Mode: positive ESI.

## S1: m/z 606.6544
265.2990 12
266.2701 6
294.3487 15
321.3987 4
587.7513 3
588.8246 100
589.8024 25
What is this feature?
Reads as inorganic or metal-containing ion. This scan alone may not settle the call. (p = 0.78). RT = 72.1 min

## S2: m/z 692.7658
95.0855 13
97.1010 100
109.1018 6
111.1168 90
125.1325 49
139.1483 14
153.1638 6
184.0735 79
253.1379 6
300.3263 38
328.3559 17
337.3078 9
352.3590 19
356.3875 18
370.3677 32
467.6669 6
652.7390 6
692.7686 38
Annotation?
Low-mass fragments fit 153.1638 C11H21+, 139.1483 C10H19+, 125.1325 C9H17+, 111.1168 C8H15+, 109.1018 C8H13+, 97.1010 C7H13+, 95.0855 C7H11+. No confident formula. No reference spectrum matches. RT = 71.2 min

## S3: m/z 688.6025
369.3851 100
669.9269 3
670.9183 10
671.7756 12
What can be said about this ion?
Best ion formula, uncertain: C47H78NO2+. This scan alone may not settle the call. Some main peaks are unassigned, so the spectrum may be mixed. RT = 71.5 min

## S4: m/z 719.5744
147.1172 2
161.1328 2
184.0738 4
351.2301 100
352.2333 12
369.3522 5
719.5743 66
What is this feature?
Probably CE 22:6, C49H76O2, as [M+Na]+. (p = 0.79). RT = 71.8 min.
Fragment ions: 351.2301 C22H32NaO2+; 369.3522 C27H45+; 719.5743 C49H76NaO2+ precursor

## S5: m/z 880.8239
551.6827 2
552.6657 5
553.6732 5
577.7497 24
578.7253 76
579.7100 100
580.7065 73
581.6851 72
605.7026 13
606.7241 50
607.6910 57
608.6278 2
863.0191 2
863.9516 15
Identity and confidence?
Best ion formula, uncertain: C55H108NO6+. What was isolated is the M+2 isotope of that ion. RT = 72.1 min

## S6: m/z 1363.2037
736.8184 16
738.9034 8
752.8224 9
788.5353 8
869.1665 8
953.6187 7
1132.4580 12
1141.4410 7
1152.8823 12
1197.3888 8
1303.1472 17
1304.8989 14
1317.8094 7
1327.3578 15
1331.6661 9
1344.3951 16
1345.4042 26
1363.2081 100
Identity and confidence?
Ion formula C94H156NO4+; adduct and structure open. This ion alone may not settle the call. RT = 72.3 min

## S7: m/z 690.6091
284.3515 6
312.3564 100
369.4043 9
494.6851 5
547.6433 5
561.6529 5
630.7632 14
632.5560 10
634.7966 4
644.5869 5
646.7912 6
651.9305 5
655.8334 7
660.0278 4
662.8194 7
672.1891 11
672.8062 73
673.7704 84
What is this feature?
Reads as inorganic or metal-containing ion. (p = 0.65). RT = 71.7 min

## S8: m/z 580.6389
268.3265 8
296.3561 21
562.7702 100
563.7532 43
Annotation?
Reads as inorganic or metal-containing ion. This scan alone may not settle the call. (p = 0.78). RT = 72.0 min

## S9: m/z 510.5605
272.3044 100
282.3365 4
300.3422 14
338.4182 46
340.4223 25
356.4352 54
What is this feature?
Ion formula C34H72NO+; adduct and structure open. This scan alone may not settle the call. Some main peaks are unassigned, so the spectrum may be mixed. RT = 71.5 min

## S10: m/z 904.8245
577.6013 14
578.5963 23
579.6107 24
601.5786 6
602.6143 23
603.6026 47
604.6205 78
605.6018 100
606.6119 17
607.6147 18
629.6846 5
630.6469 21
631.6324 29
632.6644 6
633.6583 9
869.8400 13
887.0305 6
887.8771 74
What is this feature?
Best ion formula, uncertain: C57H108NO6+. What was isolated is the M+2 isotope of that ion. RT = 71.6 min

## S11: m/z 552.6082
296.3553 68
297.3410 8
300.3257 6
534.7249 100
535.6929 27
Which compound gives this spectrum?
Reads as inorganic or metal-containing ion. (p = 0.80). RT = 71.8 min

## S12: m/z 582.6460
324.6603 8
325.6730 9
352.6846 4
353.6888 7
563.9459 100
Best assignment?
Reads as inorganic or metal-containing ion. (p = 0.65). RT = 71.2 min

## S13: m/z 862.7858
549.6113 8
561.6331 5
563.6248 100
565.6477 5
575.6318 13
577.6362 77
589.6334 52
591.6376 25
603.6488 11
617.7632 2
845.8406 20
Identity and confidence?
Best ion formula, uncertain: C54H104NO6+. This scan alone may not settle the call. RT = 71.0 min

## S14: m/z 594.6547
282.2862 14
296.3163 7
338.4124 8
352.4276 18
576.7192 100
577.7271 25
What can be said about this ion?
Reads as inorganic or metal-containing ion. (p = 0.80). RT = 72.3 min

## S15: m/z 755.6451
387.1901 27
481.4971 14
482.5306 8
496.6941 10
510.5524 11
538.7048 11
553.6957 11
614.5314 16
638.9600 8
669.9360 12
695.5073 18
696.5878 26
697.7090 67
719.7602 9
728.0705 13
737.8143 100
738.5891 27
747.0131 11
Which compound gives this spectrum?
Best ion formula, uncertain: C44H88N2O5P+. This scan alone may not settle the call. RT = 72.0 min

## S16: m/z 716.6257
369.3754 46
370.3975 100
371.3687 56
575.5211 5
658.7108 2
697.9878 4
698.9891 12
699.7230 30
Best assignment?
Best ion formula, uncertain: C49H80NO2+. What was isolated is the M+2 isotope of that ion. RT = 71.9 min

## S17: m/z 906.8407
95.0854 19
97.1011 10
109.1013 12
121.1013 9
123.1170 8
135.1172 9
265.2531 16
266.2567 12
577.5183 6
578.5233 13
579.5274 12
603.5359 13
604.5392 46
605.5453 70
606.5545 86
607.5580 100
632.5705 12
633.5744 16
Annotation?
Ion formula C57H110NO6+; adduct and structure open. What was isolated is the M+2 isotope of that ion. RT = 72.1 min

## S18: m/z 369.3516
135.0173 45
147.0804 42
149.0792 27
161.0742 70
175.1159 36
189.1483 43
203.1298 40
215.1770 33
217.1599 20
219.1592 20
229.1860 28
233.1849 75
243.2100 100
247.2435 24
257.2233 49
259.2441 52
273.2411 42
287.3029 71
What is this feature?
Best ion formula, uncertain: C27H45+. Some main peaks are unassigned, so the spectrum may be mixed. RT = 71.4 min

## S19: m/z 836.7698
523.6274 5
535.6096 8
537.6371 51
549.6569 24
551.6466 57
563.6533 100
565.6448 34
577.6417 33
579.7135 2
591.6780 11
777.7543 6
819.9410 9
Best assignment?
Ion formula C52H102NO6+; adduct and structure open. This scan alone may not settle the call. RT = 71.0 min

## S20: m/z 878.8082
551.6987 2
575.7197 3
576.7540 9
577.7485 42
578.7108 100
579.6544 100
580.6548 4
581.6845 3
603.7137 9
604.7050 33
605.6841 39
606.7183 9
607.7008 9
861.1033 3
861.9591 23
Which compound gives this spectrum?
Best ion formula, uncertain: C55H106NO6+. What was isolated is the M+2 isotope of that ion. RT = 71.4 min

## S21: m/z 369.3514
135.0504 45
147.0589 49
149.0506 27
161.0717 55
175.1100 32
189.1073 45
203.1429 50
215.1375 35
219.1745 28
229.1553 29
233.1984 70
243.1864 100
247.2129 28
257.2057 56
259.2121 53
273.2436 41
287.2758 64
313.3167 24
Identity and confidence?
Ion formula C27H45+; adduct and structure open. This scan alone may not settle the call. Some main peaks are unassigned, so the spectrum may be mixed. RT = 72.3 min

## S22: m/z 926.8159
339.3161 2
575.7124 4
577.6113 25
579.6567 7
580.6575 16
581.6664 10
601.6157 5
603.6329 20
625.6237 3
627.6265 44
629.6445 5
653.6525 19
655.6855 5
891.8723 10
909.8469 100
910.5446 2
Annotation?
Best ion formula, uncertain: C59H108NO6+. RT = 71.1 min

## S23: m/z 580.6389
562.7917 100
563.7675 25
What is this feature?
Reads as inorganic or metal-containing ion. This scan alone may not settle the call. (p = 0.78). RT = 71.1 min

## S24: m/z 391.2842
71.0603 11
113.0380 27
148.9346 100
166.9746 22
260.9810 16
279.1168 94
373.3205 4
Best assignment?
Low-mass fragments fit 113.0380 C9H5+, 71.0603 C3H7N2+. No confident formula. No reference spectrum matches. RT = 72.3 min

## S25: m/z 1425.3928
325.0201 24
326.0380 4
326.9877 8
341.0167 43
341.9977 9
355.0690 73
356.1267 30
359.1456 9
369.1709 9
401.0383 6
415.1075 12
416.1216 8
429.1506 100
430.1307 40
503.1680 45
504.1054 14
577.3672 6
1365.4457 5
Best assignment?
Reads as siloxane background ion. This scan alone may not settle the call. (p = 0.93). RT = 70.9 min

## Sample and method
Organism or sample type: Homo sapiens
Acquired on: LTQ Orbitrap Velos
Method: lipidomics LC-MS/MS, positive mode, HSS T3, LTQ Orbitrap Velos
Treatment: icMERS-CoV infection
Time: 24 h
Material: primary lung fibroblasts
Study: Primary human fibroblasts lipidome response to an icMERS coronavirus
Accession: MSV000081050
